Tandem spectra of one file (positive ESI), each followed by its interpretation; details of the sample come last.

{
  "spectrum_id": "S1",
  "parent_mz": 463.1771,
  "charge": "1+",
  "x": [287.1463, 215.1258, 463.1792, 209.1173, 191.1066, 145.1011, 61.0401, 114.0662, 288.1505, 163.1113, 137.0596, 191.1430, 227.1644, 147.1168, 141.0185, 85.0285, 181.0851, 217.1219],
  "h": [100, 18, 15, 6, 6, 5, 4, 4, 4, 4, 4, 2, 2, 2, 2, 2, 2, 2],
  "ion": ["C12H24NaO6+", "C9H20NaO4+", "C18H32NaO12+ precursor", "C12H17O3+", "C12H15O2+", "C11H13+", "", "", "", "", "", "", "", "", "", "", "", ""]
}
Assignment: Ion C18H32NaO12+, likely [M+Na]+ of C18H32O12; structure open. Retention time: 2.6 min.

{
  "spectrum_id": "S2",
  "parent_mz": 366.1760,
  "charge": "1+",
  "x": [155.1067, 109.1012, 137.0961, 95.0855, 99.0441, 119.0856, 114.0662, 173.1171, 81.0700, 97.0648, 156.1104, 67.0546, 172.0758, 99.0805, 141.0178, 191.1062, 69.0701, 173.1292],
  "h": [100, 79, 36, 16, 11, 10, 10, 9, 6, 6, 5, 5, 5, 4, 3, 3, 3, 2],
  "ion": ["C9H15O2+", "C8H13+", "C9H13O+", "C7H11+", "C5H7O2+", "C9H11+", "", "C9H17O3+", "C6H9+", "C6H9O+", "", "C5H7+", "C11H10NO+", "C6H11O+", "", "", "", ""]
}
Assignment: Ion C15H28NO9+, likely [M+NH4]+ of C15H24O9; structure open. Retention time: 2.7 min.

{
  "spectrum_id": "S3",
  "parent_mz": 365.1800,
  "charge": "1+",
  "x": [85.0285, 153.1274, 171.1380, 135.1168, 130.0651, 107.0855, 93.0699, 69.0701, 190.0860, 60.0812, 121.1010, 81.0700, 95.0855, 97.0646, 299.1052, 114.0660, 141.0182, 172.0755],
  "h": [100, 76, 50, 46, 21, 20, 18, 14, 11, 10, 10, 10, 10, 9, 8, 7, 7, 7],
  "ion": ["C4H5O2+", "C10H17O+", "C10H19O2+", "C10H15+", "", "C8H11+", "C7H9+", "C5H9+", "", "", "C9H13+", "C6H9+", "C7H11+", "C6H9O+", "", "", "C6H5O4+", ""]
}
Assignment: Ion C16H29O9+, likely [M+H]+ of C16H28O9; structure open. Retention time: 3.1 min.

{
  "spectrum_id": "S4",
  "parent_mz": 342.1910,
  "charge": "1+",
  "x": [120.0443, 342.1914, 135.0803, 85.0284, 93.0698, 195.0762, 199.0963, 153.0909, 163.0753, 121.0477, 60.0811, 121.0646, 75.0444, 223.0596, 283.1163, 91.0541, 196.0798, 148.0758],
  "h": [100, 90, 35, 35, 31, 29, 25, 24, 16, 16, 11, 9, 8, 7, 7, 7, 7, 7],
  "ion": ["C7H6NO+", "C17H28NO6+ precursor", "C9H11O+", "C4H5O2+", "C7H9+", "", "C10H15O4+", "C9H13O2+", "C10H11O2+", "", "C3H10N+", "C8H9O+", "C3H7O2+", "", "C14H19O6+ (loss of C3H9N)", "C7H7+", "", "C9H10NO+"]
}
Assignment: A weak lead: CAR 10:3;O2, C17H27NO6, [M+H]+. Retention time: 2.0 min.

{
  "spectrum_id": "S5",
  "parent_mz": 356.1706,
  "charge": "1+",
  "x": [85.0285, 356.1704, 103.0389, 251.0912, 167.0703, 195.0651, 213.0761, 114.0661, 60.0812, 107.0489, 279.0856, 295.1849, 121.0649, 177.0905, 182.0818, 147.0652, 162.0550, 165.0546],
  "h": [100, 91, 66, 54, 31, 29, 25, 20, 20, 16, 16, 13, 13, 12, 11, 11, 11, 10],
  "ion": ["C4H5O2+", "C17H26NO7+ precursor", "C4H7O3+", "C13H15O5+", "C9H11O3+", "C10H11O4+", "C10H13O5+", "", "C3H10N+", "C7H7O+", "C14H15O6+ (loss of C3H11NO)", "", "C8H9O+", "C11H13O2+", "C9H12NO3+", "C6H11O4+", "C9H8NO2+", "C9H9O3+"]
}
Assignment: Tentative composition C17H26NO7+. Retention time: 2.5 min.

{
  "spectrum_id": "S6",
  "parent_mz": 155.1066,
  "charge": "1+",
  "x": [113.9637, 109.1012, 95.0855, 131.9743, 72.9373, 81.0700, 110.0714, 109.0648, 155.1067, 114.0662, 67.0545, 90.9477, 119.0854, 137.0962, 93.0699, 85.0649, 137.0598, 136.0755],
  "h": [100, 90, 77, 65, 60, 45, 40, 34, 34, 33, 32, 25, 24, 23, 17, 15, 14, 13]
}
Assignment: Precursor loses 2 H2O to 119.0854, CH2O2 to 109.1012, C2H6O to 109.0648, C2H4O2 to 95.0855. Small ions: 137.0962 C9H13O+, 114.0662 C4H8N3O+, 109.1012 C8H13+, 109.0648 C7H9O+, 95.0855 C7H11+, 93.0699 C7H9+, 85.0649 C5H9O+, 81.0700 C6H9+, 67.0545 C5H7+. Formula: undetermined. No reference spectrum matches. Retention time: 2.7 min.

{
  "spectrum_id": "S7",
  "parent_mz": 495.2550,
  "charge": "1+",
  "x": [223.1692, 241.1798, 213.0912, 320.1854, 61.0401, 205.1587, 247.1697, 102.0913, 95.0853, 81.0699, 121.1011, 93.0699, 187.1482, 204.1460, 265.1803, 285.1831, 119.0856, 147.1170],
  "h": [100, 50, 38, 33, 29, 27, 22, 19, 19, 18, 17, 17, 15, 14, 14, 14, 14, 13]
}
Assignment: Small ions: 147.1170 C11H15+, 121.1011 C9H13+, 119.0856 C9H11+, 102.0913 C5H12NO+, 95.0853 C7H11+, 93.0699 C7H9+, 81.0699 C6H9+. Formula candidates: C21H39N2O11+, score 0.25. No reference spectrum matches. Retention time: 3.4 min.

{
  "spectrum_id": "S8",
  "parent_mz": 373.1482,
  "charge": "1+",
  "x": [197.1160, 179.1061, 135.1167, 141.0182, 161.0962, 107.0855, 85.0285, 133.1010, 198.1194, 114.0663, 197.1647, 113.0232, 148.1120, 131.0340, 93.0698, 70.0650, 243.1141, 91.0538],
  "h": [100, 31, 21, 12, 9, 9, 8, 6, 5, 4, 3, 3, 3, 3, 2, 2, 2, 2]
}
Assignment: Ion C17H25O9+, likely [M+H]+ of C17H24O9; structure open. Retention time: 2.4 min.

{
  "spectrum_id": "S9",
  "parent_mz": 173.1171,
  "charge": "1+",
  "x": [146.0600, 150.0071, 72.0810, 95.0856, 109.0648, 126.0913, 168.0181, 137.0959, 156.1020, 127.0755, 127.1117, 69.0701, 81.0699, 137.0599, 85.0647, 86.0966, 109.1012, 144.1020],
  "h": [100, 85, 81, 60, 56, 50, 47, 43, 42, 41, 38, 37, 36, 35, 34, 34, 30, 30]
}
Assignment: Precursor loses 2 H2O to 137.0959, CH2O2 to 127.1117, C2H6O to 127.0755, CH2O2 + H2O to 109.1012. Small ions: 144.1020 C7H14NO2+, 127.1117 C8H15O+, 127.0755 C7H11O2+, 126.0913 C7H12NO+, 109.1012 C8H13+, 95.0856 C7H11+, 85.0647 C5H9O+, 81.0699 C6H9+, 69.0701 C5H9+. Formula: undetermined. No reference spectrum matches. Retention time: 1.3 min.

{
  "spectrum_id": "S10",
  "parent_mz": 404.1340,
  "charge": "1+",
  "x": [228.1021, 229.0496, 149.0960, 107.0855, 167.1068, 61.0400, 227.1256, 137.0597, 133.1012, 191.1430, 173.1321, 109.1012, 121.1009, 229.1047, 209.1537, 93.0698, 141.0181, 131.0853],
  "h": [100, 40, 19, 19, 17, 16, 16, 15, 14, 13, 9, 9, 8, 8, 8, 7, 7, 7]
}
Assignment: Precursor loses C6H8O6 to 228.1021. Small ions: 173.1321 C13H17+, 149.0960 C10H13O+, 133.1012 C10H13+, 131.0853 C10H11+, 121.1009 C9H13+, 109.1012 C8H13+, 107.0855 C8H11+, 93.0698 C7H9+. Formula: undetermined. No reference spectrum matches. Retention time: 2.7 min.

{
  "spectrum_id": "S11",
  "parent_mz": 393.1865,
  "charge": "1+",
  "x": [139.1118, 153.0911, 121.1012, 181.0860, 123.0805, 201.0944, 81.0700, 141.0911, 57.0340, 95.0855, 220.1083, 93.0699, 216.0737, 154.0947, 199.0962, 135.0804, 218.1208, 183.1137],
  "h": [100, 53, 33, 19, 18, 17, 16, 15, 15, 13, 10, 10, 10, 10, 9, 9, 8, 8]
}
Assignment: Small ions: 141.0911 C8H13O2+, 139.1118 C9H15O+, 135.0804 C9H11O+, 123.0805 C8H11O+, 121.1012 C9H13+, 95.0855 C7H11+, 93.0699 C7H9+, 81.0700 C6H9+, 57.0340 C3H5O+. Formula candidates: C16H29N2O9+, score 0.48. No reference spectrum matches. Retention time: 2.6 min.

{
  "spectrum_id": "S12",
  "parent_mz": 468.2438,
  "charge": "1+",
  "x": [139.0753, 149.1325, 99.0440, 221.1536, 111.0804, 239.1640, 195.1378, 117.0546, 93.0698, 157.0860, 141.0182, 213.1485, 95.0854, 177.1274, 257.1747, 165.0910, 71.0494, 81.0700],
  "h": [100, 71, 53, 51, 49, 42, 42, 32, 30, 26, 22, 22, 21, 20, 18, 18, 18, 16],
  "ion": ["C8H11O2+", "C11H17+", "C5H7O2+", "C14H21O2+", "C7H11O+", "C14H23O3+", "C12H19O2+", "C5H9O3+", "C7H9+", "C8H13O3+", "C6H5O4+", "C12H21O3+", "C7H11+", "C12H17O+", "C14H25O4+", "C10H13O2+", "C4H7O+", "C6H9+"]
}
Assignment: Ion C20H38NO11+, likely [M+NH4]+ of C20H34O11; structure open. This scan alone may not settle the call. Retention time: 3.3 min.

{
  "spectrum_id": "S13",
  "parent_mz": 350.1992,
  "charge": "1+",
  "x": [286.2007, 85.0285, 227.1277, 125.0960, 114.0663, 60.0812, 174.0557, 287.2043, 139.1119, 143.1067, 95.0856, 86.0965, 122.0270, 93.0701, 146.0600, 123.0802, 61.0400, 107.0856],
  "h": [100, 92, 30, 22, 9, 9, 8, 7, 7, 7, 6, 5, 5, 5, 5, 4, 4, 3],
  "ion": ["C15H28NO4+ (loss of CH4OS)", "C4H5O2+", "C12H19O4+", "C8H13O+", "", "C3H10N+", "", "", "C9H15O+", "C8H15O2+", "C7H11+", "C5H12N+", "C3H8NO2S+", "C7H9+", "C9H8NO+", "C8H11O+", "", ""]
}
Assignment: Tentative composition C16H32NO5S+. Retention time: 2.8 min.

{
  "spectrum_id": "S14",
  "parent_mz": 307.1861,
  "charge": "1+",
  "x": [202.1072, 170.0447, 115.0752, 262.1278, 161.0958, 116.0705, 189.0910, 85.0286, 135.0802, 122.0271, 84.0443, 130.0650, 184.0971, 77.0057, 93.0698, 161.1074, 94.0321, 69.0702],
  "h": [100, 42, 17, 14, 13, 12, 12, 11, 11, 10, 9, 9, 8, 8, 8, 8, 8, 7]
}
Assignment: Precursor loses C2H7N to 262.1278. Small ions: 116.0705 C5H10NO2+, 115.0752 C6H11O2+, 93.0698 C7H9+, 85.0286 C4H5O2+, 84.0443 C4H6NO+, 69.0702 C5H9+. Formula: undetermined. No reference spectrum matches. Retention time: 2.2 min.

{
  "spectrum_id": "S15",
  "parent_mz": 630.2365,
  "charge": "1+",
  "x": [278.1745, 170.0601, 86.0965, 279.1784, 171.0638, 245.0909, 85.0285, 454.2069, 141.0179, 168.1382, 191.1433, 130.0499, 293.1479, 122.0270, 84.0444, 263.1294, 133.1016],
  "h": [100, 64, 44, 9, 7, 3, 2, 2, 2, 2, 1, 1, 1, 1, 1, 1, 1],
  "ion": ["C16H24NO3+", "C11H8NO+", "C5H12N+", "", "", "", "", "", "", "", "", "", "", "", "", "", ""]
}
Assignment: Tentative composition C28H40NO15+. Retention time: 3.1 min.

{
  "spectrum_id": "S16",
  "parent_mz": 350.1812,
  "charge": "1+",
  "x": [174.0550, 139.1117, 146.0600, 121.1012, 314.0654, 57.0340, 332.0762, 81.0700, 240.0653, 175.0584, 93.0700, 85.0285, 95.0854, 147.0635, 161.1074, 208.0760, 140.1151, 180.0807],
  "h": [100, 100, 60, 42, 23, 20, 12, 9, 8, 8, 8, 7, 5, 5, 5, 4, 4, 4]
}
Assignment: Small ions: 139.1117 C9H15O+, 121.1012 C9H13+, 95.0854 C7H11+, 93.0700 C7H9+, 85.0285 C4H5O2+, 81.0700 C6H9+, 57.0340 C3H5O+. Formula: undetermined. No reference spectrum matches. Retention time: 2.6 min.

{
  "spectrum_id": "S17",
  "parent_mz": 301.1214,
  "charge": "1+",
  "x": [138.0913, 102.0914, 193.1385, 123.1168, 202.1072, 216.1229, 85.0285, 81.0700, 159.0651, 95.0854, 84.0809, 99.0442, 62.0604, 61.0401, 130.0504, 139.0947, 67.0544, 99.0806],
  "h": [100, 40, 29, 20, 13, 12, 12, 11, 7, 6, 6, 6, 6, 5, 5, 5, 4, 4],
  "ion": ["C8H12NO+", "C5H12NO+", "", "C9H15+", "C9H16NO4+ (loss of C4H5NS)", "C10H18NO4+ (loss of C3H3NS)", "C4H5O2+", "C6H9+", "C7H11O4+", "C7H11+", "C5H10N+", "C5H7O2+", "C2H8NO+", "", "C5H8NO3+", "", "C5H7+", "C6H11O+"]
}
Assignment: Tentative composition C13H21N2O4S+. Retention time: 2.7 min.

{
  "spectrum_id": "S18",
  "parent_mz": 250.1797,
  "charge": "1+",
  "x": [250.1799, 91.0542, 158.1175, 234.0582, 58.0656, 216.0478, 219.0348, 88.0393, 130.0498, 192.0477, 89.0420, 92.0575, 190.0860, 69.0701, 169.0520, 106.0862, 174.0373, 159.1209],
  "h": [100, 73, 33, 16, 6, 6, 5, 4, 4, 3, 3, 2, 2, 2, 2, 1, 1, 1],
  "ion": ["C15H24NO2+ precursor", "C7H7+", "C8H16NO2+ (loss of C7H8)", "", "C3H8N+", "", "", "C3H6NO2+", "", "", "", "", "", "", "", "", "", ""]
}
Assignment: Ion C15H24NO2+, likely [M]+ of C15H24NO2; structure open. This scan alone may not settle the call. Retention time: 2.2 min.

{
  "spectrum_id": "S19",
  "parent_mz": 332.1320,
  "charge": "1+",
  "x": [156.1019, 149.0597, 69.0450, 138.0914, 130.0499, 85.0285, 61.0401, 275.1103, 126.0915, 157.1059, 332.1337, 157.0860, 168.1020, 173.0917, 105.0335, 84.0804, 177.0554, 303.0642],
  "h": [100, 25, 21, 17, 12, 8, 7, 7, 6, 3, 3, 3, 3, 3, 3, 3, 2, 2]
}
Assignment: Small ions: 156.1019 C8H14NO2+, 138.0914 C8H12NO+, 130.0499 C5H8NO3+, 126.0915 C7H12NO+, 85.0285 C4H5O2+, 69.0450 C3H5N2+. Formula: undetermined. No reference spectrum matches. Retention time: 1.5 min.

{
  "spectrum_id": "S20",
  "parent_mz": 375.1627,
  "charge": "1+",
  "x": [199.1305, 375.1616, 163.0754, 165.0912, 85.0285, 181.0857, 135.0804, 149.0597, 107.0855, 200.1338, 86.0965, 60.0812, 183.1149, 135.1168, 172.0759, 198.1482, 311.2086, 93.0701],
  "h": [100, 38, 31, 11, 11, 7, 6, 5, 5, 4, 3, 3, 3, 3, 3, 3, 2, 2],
  "ion": ["C9H20NaO3+", "C15H28NaO9+ precursor", "C10H11O2+", "C10H13O2+", "C4H5O2+", "C10H13O3+", "C9H11O+", "C9H9O2+", "C8H11+", "", "", "", "", "", "", "", "", ""]
}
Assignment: Ion C15H28NaO9+, likely [M+Na]+ of C15H28O9; structure open. Another ion of the same compound would help confirm this. Retention time: 2.9 min.

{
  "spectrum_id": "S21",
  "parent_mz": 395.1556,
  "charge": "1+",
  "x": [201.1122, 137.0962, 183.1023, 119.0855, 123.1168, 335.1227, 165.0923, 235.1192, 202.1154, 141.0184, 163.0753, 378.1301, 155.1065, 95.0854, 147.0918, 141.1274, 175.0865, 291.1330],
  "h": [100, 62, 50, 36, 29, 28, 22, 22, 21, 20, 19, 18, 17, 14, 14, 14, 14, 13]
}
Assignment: Precursor loses NH3 to 378.1301. Formula candidates: C17H23N4O7+, score 0.82. The first would be C17H22N4O7 as [M+H]+. If C17H23N4O7+: main product ions: 378.1301 C17H20N3O7+, 335.1227 C16H19N2O6+, 291.1330 C15H19N2O4+, 235.1192 C11H15N4O2+, 201.1122 C10H17O4+, 183.1023 C10H15O3+, 175.0865 C10H11N2O+, 163.0753 C10H11O2+, 155.1065 C9H15O2+, 147.0918 C9H11N2+, 141.1274 C9H17O+, 141.0184 C6H5O4+, 137.0962 C9H13O+, 123.1168 C9H15+, 119.0855 C9H11+, 95.0854 C7H11+. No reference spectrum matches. Retention time: 2.9 min.

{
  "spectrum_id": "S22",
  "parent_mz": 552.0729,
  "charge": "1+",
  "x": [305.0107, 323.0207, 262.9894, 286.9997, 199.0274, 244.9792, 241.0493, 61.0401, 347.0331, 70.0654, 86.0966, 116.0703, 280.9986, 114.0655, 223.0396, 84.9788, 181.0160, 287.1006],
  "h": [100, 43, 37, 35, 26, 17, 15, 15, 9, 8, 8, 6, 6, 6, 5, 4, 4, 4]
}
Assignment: Small ions: 116.0703 C5H10NO2+, 114.0655 C4H8N3O+, 86.0966 C5H12N+, 70.0654 C4H8N+. Formula: undetermined. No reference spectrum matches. Retention time: 2.0 min.

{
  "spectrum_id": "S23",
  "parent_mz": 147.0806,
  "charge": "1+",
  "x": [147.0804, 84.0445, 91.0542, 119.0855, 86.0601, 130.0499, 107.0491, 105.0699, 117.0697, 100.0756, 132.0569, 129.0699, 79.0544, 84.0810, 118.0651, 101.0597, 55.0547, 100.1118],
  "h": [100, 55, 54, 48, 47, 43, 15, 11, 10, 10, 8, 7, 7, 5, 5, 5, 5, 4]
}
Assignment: Composition C10H11O+; not identified further. Retention time: 2.6 min.

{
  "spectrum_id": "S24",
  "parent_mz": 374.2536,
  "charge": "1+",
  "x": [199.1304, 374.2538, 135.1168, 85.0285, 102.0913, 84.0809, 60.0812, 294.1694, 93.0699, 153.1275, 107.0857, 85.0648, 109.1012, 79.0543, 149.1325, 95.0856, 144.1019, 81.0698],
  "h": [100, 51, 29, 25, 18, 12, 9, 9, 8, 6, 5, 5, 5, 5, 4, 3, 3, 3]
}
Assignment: Ion C19H36NO6+, likely [M+H]+ of C19H35NO6; structure open. Retention time: 3.0 min.

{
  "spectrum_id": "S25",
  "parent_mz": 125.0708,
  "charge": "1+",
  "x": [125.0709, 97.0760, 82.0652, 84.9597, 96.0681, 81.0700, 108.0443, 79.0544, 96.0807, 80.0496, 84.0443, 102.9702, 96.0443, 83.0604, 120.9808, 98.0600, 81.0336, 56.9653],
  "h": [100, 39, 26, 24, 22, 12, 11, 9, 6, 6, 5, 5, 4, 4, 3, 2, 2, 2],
  "ion": ["C6H9N2O+ precursor", "C5H9N2+ (loss of CO)", "C5H8N+ (loss of HNCO)", "", "", "", "C6H6NO+ (loss of NH3)", "", "", "C5H6N+ (loss of CH3NO)", "C4H6NO+ (loss of C2H3N)", "", "C5H6NO+ (loss of CH3N)", "C4H7N2+ (loss of C2H2O)", "", "C5H8NO+ (loss of HCN)", "C5H5O+ (loss of CH4N2)", ""]
}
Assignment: Ion C6H9N2O+, likely [M+H]+ of C6H8N2O; structure open. Retention time: 1.9 min.

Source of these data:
Species: Homo sapiens
Mass spectrometer: Q Exactive
Study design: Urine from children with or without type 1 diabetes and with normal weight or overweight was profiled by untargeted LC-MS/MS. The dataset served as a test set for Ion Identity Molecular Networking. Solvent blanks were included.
Method: C18 RP-UHPLC, positive mode, Q Exactive
Material: urine
Study: IIN - Seed Urine Data
